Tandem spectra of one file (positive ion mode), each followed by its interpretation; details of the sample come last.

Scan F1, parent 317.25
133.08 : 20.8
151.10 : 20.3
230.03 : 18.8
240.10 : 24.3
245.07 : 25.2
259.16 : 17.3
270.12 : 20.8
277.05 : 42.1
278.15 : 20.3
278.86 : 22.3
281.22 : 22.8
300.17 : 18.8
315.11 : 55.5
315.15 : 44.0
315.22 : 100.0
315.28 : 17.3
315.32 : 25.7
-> Tentative composition C19H34NaO2+. This ion alone may not settle the call. It comes off at 384 s.

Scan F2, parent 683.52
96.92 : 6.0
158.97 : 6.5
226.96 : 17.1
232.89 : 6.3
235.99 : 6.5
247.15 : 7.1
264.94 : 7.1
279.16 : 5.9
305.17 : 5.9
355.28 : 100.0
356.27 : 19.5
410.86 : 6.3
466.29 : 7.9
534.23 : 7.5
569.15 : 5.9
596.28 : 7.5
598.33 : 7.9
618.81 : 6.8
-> Tentative composition C43H71O6+. It comes off at 413 s.

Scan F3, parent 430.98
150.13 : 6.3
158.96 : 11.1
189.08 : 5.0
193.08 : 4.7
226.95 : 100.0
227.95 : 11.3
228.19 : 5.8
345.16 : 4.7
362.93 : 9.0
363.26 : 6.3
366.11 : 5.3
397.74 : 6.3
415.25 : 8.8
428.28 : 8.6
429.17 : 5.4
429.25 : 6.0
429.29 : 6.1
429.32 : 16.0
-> Reads as inorganic or metal-containing ion. This scan alone may not settle the call. It comes off at 649 s.

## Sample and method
Source: Cyanobacteria
MS platform: maXis
Preparation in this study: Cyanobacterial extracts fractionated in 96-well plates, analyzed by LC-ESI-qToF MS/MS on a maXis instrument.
Sample metadata: method: LC-ESI-qToF MS/MS, maXis
Dataset: Cyanobacteria
Repository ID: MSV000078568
